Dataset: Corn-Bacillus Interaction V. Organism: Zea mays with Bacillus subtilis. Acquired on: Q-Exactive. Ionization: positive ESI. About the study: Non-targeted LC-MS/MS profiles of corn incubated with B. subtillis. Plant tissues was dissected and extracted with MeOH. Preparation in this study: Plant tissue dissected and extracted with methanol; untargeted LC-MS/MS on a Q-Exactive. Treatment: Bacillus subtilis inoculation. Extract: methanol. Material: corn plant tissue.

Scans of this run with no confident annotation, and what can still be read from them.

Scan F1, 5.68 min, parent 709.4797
VS (> 50 %): 597.4873 598.4919 [C37H67NaO4+•] 95.0856 [C7H11+] 81.0700 [C6H9+]. S (20–50 %): 93.0699 [C7H9+] 109.1012 [C8H13+] 79.0544 [C6H7+] 107.0854 [C8H11+] 121.1011 [C9H13+] 133.1012 [C10H13+] 169.0261. M (5–20 %): 135.1169 [C10H15+] 599.4971 112.9997 91.0543 [C7H7+] 105.0701 [C8H9+] 119.0855 [C9H11+] 83.0859 [C6H11+] 261.2258 145.1032 149.1346 123.1166 [C9H15+] 447.3467 161.1346 147.1188 337.2788 131.0878 159.1187.
What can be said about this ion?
The ion is C38H71NaO8P+. Class: Glycerophospholipids.

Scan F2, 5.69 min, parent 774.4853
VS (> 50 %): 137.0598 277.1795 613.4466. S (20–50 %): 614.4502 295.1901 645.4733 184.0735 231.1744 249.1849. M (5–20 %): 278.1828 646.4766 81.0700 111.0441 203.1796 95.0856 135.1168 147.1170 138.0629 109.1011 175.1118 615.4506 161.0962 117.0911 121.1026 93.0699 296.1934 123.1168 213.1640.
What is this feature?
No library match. Formula: undetermined. Small ions: 147.1170 C11H15+, 135.1168 C10H15+, 123.1168 C9H15+, 109.1011 C8H13+, 95.0856 C7H11+, 93.0699 C7H9+, 81.0700 C6H9+.

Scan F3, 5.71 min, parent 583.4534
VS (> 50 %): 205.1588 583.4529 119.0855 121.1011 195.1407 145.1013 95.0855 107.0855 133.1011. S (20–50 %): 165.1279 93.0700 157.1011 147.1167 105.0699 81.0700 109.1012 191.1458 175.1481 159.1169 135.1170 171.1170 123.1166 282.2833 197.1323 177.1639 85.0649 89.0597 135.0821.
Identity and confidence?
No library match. Formula: undetermined. Small ions: 171.1170 C13H15+, 165.1279 C11H17O+, 159.1169 C12H15+, 157.1011 C12H13+, 147.1167 C11H15+, 145.1013 C11H13+, 135.1170 C10H15+, 133.1011 C10H13+, 123.1166 C9H15+, 121.1011 C9H13+, 119.0855 C9H11+, 109.1012 C8H13+, 107.0855 C8H11+, 105.0699 C8H9+, 95.0855 C7H11+, 93.0700 C7H9+, 89.0597 C4H9O2+, 81.0700 C6H9+. Possible markers: 89.0597 (polyethylene glycol unit).

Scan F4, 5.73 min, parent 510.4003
VS (> 50 %): 89.0598 [C4H9O2+] 133.0860 [C6H13O3+]. S (20–50 %): 283.1745 [C12H27O7+] 282.2832. M (5–20 %): 177.1150 [C11H15NO+•] 254.2483 [C16H32NO+] 465.3778 [C25H53O7+ loss of CH3NO] 85.1021 [C6H13+] 256.2675 255.2547 283.2656 510.4073 126.0673. W (≤ 5 %): 284.1821 90.0639 283.2905 447.3526 466.3912 253.2664 271.2766 85.0973 95.0866 281.2968 503.0629 205.1087 134.0905 239.1516 126.1035.
Annotation?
Best ion formula, uncertain: C26H56NO8+.
Structure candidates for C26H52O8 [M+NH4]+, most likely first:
CCCCCCCCCCCCCC(=O)OCCOCCOCCOCCOCCOCCO (0.19)
other (0.81)

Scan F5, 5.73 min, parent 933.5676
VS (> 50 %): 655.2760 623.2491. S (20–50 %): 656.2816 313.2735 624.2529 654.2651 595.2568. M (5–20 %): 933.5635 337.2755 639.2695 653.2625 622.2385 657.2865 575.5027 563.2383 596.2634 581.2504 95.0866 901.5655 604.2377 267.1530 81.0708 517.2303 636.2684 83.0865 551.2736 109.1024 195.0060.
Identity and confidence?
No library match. Formula: undetermined. Small ions: 83.0865 C6H11+, 81.0708 C6H9+.

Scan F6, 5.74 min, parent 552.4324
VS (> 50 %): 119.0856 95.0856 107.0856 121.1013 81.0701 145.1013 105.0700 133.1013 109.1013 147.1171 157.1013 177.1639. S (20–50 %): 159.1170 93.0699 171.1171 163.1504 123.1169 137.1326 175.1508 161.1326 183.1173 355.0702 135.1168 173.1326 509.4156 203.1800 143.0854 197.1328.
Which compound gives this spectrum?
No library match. Formula: undetermined. Small ions: 173.1326 C13H17+, 171.1171 C13H15+, 161.1326 C12H17+, 159.1170 C12H15+, 157.1013 C12H13+, 147.1171 C11H15+, 145.1013 C11H13+, 143.0854 C11H11+, 137.1326 C10H17+, 135.1168 C10H15+, 133.1013 C10H13+, 123.1169 C9H15+, 121.1013 C9H13+, 119.0856 C9H11+, 109.1013 C8H13+, 107.0856 C8H11+, 105.0700 C8H9+, 95.0856 C7H11+, 93.0699 C7H9+, 81.0701 C6H9+.

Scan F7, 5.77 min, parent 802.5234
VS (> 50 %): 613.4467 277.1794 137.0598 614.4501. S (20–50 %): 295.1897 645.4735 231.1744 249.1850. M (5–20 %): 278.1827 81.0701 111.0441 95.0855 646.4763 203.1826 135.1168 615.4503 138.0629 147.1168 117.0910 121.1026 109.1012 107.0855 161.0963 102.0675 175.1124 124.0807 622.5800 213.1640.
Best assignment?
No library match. Formula: undetermined. Small ions: 147.1168 C11H15+, 135.1168 C10H15+, 109.1012 C8H13+, 107.0855 C8H11+, 95.0855 C7H11+, 81.0701 C6H9+.

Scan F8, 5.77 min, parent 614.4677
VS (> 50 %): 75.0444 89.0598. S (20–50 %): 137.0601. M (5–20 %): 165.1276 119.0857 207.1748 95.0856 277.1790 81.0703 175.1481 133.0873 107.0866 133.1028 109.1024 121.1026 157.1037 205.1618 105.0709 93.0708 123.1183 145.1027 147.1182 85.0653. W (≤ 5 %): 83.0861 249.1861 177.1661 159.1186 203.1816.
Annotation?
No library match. Formula: undetermined. Small ions: 119.0857 C9H11+, 105.0709 C8H9+, 95.0856 C7H11+, 93.0708 C7H9+, 89.0598 C4H9O2+, 85.0653 C5H9O+, 81.0703 C6H9+, 75.0444 C3H7O2+. Possible markers: 89.0598 (polyethylene glycol unit).

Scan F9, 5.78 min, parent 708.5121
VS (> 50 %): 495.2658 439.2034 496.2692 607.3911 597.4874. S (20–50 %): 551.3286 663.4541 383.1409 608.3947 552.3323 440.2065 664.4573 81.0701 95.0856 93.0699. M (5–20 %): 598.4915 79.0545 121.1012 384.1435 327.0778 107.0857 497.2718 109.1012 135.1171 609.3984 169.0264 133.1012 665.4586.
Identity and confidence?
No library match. Candidate ion formulas, none certain: C37H76NO7P2+ (score 0.09, explains 100%). Losses from the precursor: C2H7N to 663.4541. Small ions: 135.1171 C10H15+, 133.1012 C10H13+, 121.1012 C9H13+, 109.1012 C8H13+, 107.0857 C8H11+, 95.0856 C7H11+, 93.0699 C7H9+, 81.0701 C6H9+, 79.0545 C6H7+.

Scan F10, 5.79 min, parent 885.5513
VS (> 50 %): 607.2551 [C35H35N4O6+] 547.2339 [C33H31N4O4+]. S (20–50 %): 608.2585 548.2371 606.2458 [C35H34N4O6+•]. M (5–20 %): 545.2183 [C33H29N4O4+] 546.2217 885.5491 [precursor] 579.2612 [C34H35N4O5+] 519.2407 [C32H31N4O3+] 605.2389 [C35H33N4O6+] 609.2645 475.2105 474.2026 [C27H28N3O5+] 533.2112 534.2202 549.2418 473.1931 [C36H25O+]. W (≤ 5 %): 591.2625 [C35H35N4O5+] 520.2432 593.2772 580.2629 857.5541 476.2132 531.2411 447.2161 535.2274 83.0857.
Which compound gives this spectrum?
Ion C55H73N4O6+, likely [M+H]+ of C55H72N4O6; structure open. Class: Tetrapyrroles and derivatives.
Structure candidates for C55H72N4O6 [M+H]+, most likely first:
C=CC1=C(C)C2=NC1=CC1=NC(=C(CC)C1=CO)C=c1[nH]c3c(c1C)C(=O)C(C(=O)OC)C=3C1=NC(=C2)C(C)C1CCC(=O)OCC=C(C)CCCC(C)CCCC(C)CCCC(C)C (0.30)
C=CC1=C(C)C2=NC1=CC1=NC(=CC3=NC4=C(C5=NC(=C2)C(C)C5CCC(=O)OCC=C(C)CCCC(C)CCCC(C)CCCC(C)C)C(O)(C(=O)OC)C(=O)C4=C3C)C(CC)=C1C (0.07)
C=CC1=C2C=C3N=C(C=c4[nH]c5c(c4C)C(=O)C(C(=O)OC)C=5C4=NC(=CC(=N2)C1=CO)C(C)C4CCC(=O)OCC=C(C)CCCC(C)CCCC(C)CCCC(C)C)C(CC)=C3C (0.04)
other (0.59)

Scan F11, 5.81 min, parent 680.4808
VS (> 50 %): 495.2659 [C30H40O4P+ loss of C12H27N] 439.2033 [C26H32O4P+]. S (20–50 %): 551.3284 [C34H48O4P+ loss of C8H19N] 607.3911 [C38H56O4P+ loss of C4H11N] 496.2691 383.1409 [C22H24O4P+] 663.4540 [C42H64O4P+ loss of NH3] 608.3946 552.3317. M (5–20 %): 440.2068 327.0777 [C18H16O4P+] 664.4578 [C42H65O4P+•] 384.1441 497.2725. W (≤ 5 %): 609.3984 553.3346 328.0817 665.4613 441.2096.
Best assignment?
Likely Tris(2,4-di-tert-butylphenyl)phosphate, CC(C)(C)c1ccc(OP(=O)(Oc2ccc(C(C)(C)C)cc2C(C)(C)C)Oc2ccc(C(C)(C)C)cc2C(C)(C)C)c(C(C)(C)C)c1 (C42H63O4P, [M+NH4]+). Class: Organic phosphoric acids and derivatives.
Structure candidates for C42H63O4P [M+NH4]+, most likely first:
Tris(2,4-di-tert-butylphenyl)phosphate, CC(C)(C)c1ccc(OP(=O)(Oc2ccc(C(C)(C)C)cc2C(C)(C)C)Oc2ccc(C(C)(C)C)cc2C(C)(C)C)c(C(C)(C)C)c1 (0.86)
other (0.14)

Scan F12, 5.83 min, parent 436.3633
VS (> 50 %): 89.0598 195.1228 [C8H19O5+]. S (20–50 %): 133.0861. M (5–20 %): 391.3488 85.1020 [C6H13+] 177.1142 196.1278. W (≤ 5 %): 223.1203 151.0976 107.0711 [C4H11O3+] 239.1506 392.3504.
What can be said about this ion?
Ion C23H50NO6+, likely [M+NH4]+ of C23H46O6; structure open. Class: Carboxylic acids and derivatives.
Structure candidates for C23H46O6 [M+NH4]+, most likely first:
CCCCCCCCCCCCCCOCCOCCOCCOCCOC=O (in silico) (0.14)
other (0.86)

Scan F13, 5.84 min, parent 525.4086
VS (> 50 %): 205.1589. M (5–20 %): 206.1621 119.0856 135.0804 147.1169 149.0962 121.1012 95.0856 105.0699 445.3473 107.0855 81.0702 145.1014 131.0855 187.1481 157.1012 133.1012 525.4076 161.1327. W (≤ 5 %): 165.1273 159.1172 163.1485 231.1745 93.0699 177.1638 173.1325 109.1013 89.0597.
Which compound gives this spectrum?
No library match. Candidate ion formulas, none certain: C38H53O+ (score 0.65, explains 94%); C30H57N2O3S+ (score 0.23, explains 100%). Under C38H53O+: fragment formulas: 445.3473 C32H45O+, 231.1745 C16H23O+, 205.1589 C14H21O+, 187.1481 C14H19+, 177.1638 C13H21+, 173.1325 C13H17+, 165.1273 C11H17O+, 163.1485 C12H19+, 161.1327 C12H17+, 159.1172 C12H15+, 157.1012 C12H13+, 149.0962 C10H13O+, 147.1169 C11H15+, 145.1014 C11H13+, 135.0804 C9H11O+, 133.1012 C10H13+, 131.0855 C10H11+, 121.1012 C9H13+, 119.0856 C9H11+, 109.1013 C8H13+, 107.0855 C8H11+, 105.0699 C8H9+, 95.0856 C7H11+, 93.0699 C7H9+, 81.0702 C6H9+.

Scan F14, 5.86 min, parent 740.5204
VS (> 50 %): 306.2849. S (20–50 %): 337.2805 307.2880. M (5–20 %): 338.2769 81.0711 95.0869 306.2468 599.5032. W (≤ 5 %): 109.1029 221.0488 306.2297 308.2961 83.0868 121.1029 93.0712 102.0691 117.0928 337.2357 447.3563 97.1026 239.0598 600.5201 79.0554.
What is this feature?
The ion is C41H75NO8P+. A better scan would help confirm this. Some main peaks are unassigned, so the spectrum may be mixed.

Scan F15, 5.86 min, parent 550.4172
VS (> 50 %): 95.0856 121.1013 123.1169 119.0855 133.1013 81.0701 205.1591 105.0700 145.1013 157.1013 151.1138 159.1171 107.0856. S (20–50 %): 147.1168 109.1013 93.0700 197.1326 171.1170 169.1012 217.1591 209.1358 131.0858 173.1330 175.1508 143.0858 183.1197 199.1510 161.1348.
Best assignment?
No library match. Formula: undetermined. Small ions: 173.1330 C13H17+, 171.1170 C13H15+, 169.1012 C13H13+, 159.1171 C12H15+, 157.1013 C12H13+, 147.1168 C11H15+, 145.1013 C11H13+, 143.0858 C11H11+, 133.1013 C10H13+, 131.0858 C10H11+, 123.1169 C9H15+, 121.1013 C9H13+, 119.0855 C9H11+, 109.1013 C8H13+, 107.0856 C8H11+, 105.0700 C8H9+, 95.0856 C7H11+, 93.0700 C7H9+, 81.0701 C6H9+.

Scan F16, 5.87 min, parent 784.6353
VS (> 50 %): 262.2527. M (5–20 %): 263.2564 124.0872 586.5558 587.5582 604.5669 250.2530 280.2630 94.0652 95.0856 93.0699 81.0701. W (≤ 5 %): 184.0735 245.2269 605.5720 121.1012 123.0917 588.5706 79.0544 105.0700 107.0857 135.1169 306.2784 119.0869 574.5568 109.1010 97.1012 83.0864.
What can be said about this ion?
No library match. Formula: undetermined. Small ions: 95.0856 C7H11+, 94.0652 C6H8N+, 93.0699 C7H9+, 81.0701 C6H9+.

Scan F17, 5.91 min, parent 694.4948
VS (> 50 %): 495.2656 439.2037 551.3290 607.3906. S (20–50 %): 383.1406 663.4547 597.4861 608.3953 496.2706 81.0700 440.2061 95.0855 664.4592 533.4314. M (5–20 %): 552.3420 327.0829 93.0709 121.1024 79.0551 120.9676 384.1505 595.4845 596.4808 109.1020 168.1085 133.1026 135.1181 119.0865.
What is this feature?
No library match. Candidate ion formulas, none certain: C36H74NO7P2+ (score 0.27, explains 92%). Losses from the precursor: CH5N to 663.4547. Small ions: 119.0865 C9H11+, 109.1020 C8H13+, 95.0855 C7H11+, 93.0709 C7H9+, 81.0700 C6H9+, 79.0551 C6H7+.

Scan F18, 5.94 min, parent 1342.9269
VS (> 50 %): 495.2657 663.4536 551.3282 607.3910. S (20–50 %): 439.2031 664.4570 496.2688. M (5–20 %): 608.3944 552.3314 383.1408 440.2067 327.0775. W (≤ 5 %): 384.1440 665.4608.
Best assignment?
Best ion formula, uncertain: C84H130NO8P2+. Another ion of the same compound would help confirm this. Some main peaks are unassigned, so the spectrum may be mixed.

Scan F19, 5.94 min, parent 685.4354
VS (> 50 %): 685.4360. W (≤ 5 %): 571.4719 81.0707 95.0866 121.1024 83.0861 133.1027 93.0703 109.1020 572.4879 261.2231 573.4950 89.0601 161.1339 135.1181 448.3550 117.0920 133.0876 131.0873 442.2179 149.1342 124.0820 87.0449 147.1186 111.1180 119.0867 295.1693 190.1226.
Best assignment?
The ion is C42H63NaO4P+. Another ion of the same compound would help confirm this.
